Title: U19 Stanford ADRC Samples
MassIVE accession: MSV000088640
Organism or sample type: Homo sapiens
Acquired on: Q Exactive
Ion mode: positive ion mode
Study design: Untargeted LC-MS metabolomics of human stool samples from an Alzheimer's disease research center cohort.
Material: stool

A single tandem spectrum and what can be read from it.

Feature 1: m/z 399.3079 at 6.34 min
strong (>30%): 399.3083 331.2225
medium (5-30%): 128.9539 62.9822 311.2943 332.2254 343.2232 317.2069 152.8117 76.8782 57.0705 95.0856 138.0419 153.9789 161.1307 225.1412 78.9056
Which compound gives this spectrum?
Ion formula C21H44NaO5+; adduct and structure open. Another ion of the same compound would help confirm this. Much of the strong signal is not assigned to this ion.
